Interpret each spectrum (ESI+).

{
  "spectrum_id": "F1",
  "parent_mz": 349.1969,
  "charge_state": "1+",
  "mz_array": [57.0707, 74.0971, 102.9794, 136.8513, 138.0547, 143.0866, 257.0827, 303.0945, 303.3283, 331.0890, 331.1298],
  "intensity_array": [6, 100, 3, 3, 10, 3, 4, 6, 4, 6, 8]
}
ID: Fragments with one fitting formula: 74.0971 C4H12N+. Tentative formulas, best first: C15H29N2O7+ (31% of fragment height). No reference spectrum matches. tR 77 s.

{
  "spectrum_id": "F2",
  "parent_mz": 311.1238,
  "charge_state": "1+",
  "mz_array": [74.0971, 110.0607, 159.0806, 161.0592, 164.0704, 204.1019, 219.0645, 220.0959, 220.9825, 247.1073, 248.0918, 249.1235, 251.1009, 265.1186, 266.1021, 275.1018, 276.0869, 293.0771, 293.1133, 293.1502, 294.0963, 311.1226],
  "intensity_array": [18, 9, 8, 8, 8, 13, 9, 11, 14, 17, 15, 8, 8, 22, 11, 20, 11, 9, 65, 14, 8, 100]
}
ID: Precursor loses H2O to 293.1133, H2O + NH3 to 276.0869, CH2O2 to 265.1186, CH2O2 + H2O to 247.1073. Fragments with one fitting formula: 110.0607 C6H8NO+. Formula: undetermined. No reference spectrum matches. tR 77 s.

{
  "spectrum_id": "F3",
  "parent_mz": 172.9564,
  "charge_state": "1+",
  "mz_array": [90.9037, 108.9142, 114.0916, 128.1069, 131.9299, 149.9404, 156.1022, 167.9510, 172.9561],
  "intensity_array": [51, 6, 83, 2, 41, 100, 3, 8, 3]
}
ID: Reads as iron adduct ion (FeC4H6N2Cl+). tR 79 s.

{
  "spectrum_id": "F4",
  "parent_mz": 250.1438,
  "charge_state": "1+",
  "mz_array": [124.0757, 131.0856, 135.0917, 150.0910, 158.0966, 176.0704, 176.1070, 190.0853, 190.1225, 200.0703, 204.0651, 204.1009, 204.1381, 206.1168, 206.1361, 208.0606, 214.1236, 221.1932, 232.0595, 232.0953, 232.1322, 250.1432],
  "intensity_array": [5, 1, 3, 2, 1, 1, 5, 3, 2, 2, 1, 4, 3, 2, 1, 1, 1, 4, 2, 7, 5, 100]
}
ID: Composition C14H20NO3+; not identified further. tR 79 s.

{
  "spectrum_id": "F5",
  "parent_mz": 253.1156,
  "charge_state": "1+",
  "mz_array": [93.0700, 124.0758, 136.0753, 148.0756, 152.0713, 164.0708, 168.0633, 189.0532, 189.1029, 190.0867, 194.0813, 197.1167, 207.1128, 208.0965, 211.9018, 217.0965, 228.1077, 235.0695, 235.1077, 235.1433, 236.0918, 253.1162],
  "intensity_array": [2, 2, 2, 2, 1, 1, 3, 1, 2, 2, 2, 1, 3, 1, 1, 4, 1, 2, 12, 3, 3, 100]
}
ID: Composition C10H18N2NaO4+; not identified further. This ion alone may not settle the call. tR 80 s.

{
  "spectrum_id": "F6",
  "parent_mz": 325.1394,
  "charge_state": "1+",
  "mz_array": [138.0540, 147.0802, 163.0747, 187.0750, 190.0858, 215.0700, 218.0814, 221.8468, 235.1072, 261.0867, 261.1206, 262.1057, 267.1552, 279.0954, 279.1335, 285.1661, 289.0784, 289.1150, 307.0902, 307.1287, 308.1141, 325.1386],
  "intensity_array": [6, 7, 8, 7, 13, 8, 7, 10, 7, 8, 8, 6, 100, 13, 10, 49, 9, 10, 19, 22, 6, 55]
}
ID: Tentative composition C15H21N2O6+. tR 81 s.

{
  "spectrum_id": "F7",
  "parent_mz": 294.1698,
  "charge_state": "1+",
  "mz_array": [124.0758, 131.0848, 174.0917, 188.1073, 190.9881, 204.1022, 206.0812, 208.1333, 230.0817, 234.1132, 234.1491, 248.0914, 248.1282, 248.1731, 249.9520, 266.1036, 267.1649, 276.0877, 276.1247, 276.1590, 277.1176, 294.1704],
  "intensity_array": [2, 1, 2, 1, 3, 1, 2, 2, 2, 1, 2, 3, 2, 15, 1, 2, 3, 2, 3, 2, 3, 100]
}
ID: Tentative composition C16H24NO4+. This scan alone may not settle the call. tR 85 s.

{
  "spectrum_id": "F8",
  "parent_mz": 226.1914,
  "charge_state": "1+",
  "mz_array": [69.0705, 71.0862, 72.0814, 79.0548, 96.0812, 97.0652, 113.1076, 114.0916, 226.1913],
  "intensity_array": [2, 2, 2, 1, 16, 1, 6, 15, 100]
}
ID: C12H24N3O+; most likely C12H23N3O as [M+H]+. No structure assigned. tR 86 s.
Peak formulas, by exact mass: 69.0705 = C5H9+ (C7H15N3O lost); 71.0862 = C5H11+ (C7H13N3O lost); 72.0814 = C4H10N+ (C8H14N2O lost); 96.0812 = C6H10N+ (C6H14N2O lost); 97.0652 = C6H9O+ (C6H15N3 lost); 113.1076 = C6H13N2+ (C6H11NO lost); 114.0916 = C6H12NO+ (C6H12N2 lost); 226.1913 = C12H24N3O+ (precursor)

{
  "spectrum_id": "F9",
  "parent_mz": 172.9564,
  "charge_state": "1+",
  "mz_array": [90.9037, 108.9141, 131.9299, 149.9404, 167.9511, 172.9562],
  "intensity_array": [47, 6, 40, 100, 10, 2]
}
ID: Reads as inorganic or metal-containing ion. tR 86 s.

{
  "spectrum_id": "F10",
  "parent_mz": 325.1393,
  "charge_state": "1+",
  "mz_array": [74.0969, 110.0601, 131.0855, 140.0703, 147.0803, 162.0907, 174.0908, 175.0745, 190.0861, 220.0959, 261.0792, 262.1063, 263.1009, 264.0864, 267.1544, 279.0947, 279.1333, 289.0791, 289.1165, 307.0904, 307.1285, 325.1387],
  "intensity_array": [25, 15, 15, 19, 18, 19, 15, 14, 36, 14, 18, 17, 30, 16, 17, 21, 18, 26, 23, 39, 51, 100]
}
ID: Tentative composition C15H21N2O6+. tR 86 s.

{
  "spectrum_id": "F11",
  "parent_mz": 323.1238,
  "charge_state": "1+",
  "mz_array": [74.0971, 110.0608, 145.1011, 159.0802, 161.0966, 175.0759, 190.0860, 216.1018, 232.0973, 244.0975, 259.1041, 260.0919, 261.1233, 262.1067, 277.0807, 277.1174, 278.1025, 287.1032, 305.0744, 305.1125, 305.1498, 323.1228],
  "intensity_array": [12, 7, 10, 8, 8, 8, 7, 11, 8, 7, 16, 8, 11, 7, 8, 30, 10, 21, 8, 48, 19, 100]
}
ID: Composition C15H19N2O6+; not identified further. tR 88 s.
Peak formulas, by exact mass: 74.0971 = C4H12N+; 110.0608 = C6H8NO+; 145.1011 = C11H13+ (C4H6N2O6 lost); 159.0802 = C11H11O+ (C4H8N2O5 lost); 161.0966 = C11H13O+ (C4H6N2O5 lost); 175.0759 = C11H11O2+ (C4H8N2O4 lost); 190.0860 = C11H12NO2+ (C4H7NO4 lost); 216.1018 = C13H14NO2+ (C2H5NO4 lost); 232.0973 = C13H14NO3+ (C2H5NO3 lost); 244.0975 = C14H14NO3+ (CH5NO3 lost); 260.0919 = C14H14NO4+ (CH5NO2 lost); 261.1233 = C14H17N2O3+ (CH2O3 lost); 278.1025 = C14H16NO5+ (CH3NO lost); 287.1032 = C15H15N2O4+ (2 H2O lost); 323.1228 = C15H19N2O6+ (precursor)

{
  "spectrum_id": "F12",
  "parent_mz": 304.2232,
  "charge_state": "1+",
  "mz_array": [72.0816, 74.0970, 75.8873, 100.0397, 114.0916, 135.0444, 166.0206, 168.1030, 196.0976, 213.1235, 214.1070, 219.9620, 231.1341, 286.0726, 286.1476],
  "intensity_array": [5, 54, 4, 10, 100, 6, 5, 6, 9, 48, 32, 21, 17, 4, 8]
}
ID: Fragments with one fitting formula: 114.0916 C6H12NO+, 100.0397 C4H6NO2+, 74.0970 C4H12N+. Tentative formulas, best first: C14H30N3O4+ (44% of fragment height). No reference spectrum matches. tR 89 s.

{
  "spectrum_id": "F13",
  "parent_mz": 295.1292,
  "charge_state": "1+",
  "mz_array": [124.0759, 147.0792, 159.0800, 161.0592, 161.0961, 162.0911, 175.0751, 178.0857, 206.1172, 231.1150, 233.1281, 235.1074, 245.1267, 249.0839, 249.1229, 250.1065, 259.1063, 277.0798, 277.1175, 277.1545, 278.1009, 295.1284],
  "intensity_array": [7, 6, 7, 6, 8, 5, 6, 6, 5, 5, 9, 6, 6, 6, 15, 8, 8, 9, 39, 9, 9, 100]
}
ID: C14H19N2O5+; most likely C14H18N2O5 as [M+H]+. No structure assigned. This scan alone may not settle the call. tR 89 s.
Chance of each structure for C14H18N2O5 [M+H]+: NC(=O)CCC(NC(Cc1ccccc1)C(=O)O)C(=O)O (0.10); CC(N)C(=O)C1(C(CC=CCC(=O)O)C(=O)O)C=CC=N1 (0.03); something else (0.87)
Peak formulas, by exact mass: 124.0759 = C7H10NO+ (C7H9NO4 lost); 159.0800 = C11H11O+ (C3H8N2O4 lost); 161.0592 = C10H9O2+ (C4H10N2O3 lost); 161.0961 = C11H13O+ (C3H6N2O4 lost); 162.0911 = C10H12NO+ (C4H7NO4 lost); 175.0751 = C11H11O2+ (C3H8N2O3 lost); 178.0857 = C10H12NO2+ (C4H7NO3 lost); 206.1172 = C12H16NO2+ (C2H3NO3 lost); 233.1281 = C13H17N2O2+ (CH2O3 lost); 235.1074 = C12H15N2O3+ (C2H4O2 lost); 249.1229 = C13H17N2O3+ (CH2O2 lost); 295.1284 = C14H19N2O5+ (precursor)

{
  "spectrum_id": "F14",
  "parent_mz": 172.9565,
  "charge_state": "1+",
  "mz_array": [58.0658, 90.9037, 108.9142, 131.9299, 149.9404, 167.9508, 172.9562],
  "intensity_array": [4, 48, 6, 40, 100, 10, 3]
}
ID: Reads as inorganic or metal-containing ion. tR 92 s.

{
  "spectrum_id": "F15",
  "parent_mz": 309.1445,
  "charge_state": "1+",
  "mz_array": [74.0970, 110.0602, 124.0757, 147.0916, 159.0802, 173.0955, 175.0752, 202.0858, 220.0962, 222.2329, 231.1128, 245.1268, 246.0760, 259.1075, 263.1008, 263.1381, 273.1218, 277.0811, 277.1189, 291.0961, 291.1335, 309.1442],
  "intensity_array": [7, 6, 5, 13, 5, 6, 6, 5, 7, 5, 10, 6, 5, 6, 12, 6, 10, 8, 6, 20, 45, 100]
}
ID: Composition C15H21N2O5+; not identified further. tR 92 s.

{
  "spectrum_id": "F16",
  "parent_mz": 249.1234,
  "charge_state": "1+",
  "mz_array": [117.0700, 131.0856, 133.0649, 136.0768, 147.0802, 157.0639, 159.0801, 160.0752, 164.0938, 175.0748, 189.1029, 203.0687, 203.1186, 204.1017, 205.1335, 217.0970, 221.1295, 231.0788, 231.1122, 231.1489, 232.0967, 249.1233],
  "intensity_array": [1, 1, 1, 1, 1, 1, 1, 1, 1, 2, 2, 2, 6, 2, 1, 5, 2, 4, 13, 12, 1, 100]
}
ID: Composition C13H17N2O3+; not identified further. tR 92 s.

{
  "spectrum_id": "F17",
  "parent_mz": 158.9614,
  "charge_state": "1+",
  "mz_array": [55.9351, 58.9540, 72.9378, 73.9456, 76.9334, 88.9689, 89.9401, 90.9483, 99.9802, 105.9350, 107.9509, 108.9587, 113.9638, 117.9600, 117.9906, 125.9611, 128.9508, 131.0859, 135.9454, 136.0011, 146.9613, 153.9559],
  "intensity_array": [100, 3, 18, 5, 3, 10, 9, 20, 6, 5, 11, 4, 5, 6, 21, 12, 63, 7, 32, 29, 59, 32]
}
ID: Reads as inorganic or metal-containing ion. tR 93 s.

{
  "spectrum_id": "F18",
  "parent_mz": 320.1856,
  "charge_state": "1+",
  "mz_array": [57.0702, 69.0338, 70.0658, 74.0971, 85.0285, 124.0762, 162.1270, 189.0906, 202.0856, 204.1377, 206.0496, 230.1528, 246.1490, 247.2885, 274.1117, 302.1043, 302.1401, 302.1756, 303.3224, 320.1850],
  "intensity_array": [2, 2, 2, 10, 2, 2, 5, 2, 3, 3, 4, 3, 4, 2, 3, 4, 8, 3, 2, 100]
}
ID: Tentative composition C18H26NO4+. tR 93 s.

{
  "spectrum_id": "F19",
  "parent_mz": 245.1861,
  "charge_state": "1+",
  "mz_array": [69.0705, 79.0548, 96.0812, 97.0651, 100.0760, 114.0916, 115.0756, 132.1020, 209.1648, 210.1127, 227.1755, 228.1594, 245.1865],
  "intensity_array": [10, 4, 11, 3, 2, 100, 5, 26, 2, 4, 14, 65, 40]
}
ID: Tentatively N-(6-aminohexanoyl)-6-aminohexanoic acid, NCCCCCC(=O)NCCCCCC(=O)O (C12H24N2O3, [M+H]+). Likely class: Fatty Acyls. tR 94 s.
Chance of each structure for C12H24N2O3 [M+H]+: N-(6-aminohexanoyl)-6-aminohexanoic acid, NCCCCCC(=O)NCCCCCC(=O)O (0.58); something else (0.42)
Peak formulas, by exact mass: 69.0705 = C5H9+ (C7H16N2O3 lost); 79.0548 = C6H7+ (C6H18N2O3 lost); 96.0812 = C6H10N+ (C6H15NO3 lost); 114.0916 = C6H12NO+ (C6H13NO2 lost); 115.0756 = C6H11O2+ (C6H14N2O lost); 132.1020 = C6H14NO2+ (C6H11NO lost); 227.1755 = C12H23N2O2+ (H2O lost); 228.1594 = C12H22NO3+ (NH3 lost); 245.1865 = C12H25N2O3+ (precursor)

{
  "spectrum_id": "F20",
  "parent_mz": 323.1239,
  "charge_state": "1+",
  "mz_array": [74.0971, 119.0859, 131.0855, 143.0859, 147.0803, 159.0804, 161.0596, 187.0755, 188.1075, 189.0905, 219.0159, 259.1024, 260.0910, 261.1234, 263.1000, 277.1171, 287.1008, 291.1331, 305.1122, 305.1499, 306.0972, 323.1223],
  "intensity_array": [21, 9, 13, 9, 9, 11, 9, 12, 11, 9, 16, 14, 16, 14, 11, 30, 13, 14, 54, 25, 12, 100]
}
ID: Precursor loses NH3 to 306.0972. Fragments with one fitting formula: 159.0804 C11H11O+, 147.0803 C10H11O+, 143.0859 C11H11+, 131.0855 C10H11+, 119.0859 C9H11+. Formula: undetermined. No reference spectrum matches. tR 95 s.

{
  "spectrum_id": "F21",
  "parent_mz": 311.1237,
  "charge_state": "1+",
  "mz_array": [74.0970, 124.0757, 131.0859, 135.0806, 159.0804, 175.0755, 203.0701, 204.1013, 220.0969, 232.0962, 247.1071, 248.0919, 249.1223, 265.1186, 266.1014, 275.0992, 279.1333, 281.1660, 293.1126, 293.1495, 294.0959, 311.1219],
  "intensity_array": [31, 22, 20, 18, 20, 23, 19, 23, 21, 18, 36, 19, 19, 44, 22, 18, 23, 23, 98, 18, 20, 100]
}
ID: Precursor loses H2O to 293.1126, CH2O2 to 265.1186, CH2O2 + H2O to 247.1071. Fragments with one fitting formula: 159.0804 C11H11O+, 135.0806 C9H11O+, 131.0859 C10H11+, 124.0757 C7H10NO+, 74.0970 C4H12N+. Formula: undetermined. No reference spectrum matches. tR 97 s.

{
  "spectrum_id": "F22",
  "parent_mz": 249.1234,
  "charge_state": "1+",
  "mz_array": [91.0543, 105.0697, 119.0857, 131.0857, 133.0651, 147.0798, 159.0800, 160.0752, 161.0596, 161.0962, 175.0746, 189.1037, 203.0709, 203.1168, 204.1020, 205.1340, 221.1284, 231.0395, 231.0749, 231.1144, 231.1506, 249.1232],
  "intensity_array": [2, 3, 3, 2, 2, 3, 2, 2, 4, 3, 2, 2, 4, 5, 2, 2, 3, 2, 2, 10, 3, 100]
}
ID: C13H17N2O3+; most likely C13H16N2O3 as [M+H]+. No structure assigned. tR 98 s.
Peak formulas, by exact mass: 91.0543 = C7H7+ (C6H10N2O3 lost); 105.0697 = C8H9+ (C5H8N2O3 lost); 119.0857 = C9H11+ (C4H6N2O3 lost); 131.0857 = C10H11+ (C3H6N2O3 lost); 133.0651 = C9H9O+ (C4H8N2O2 lost); 147.0798 = C10H11O+ (C3H6N2O2 lost); 159.0800 = C11H11O+ (C2H6N2O2 lost); 160.0752 = C10H10NO+ (C3H7NO2 lost); 161.0596 = C10H9O2+ (C3H8N2O lost); 161.0962 = C11H13O+ (C2H4N2O2 lost); 203.0709 = C12H11O3+ (CH6N2 lost); 204.1020 = C12H14NO2+ (CH3NO lost); 205.1340 = C12H17N2O+ (CO2 lost); 221.1284 = C12H17N2O2+ (CO lost); 249.1232 = C13H17N2O3+ (precursor)

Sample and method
Source given for the study: environmental samples
Instrument: Q Exactive
This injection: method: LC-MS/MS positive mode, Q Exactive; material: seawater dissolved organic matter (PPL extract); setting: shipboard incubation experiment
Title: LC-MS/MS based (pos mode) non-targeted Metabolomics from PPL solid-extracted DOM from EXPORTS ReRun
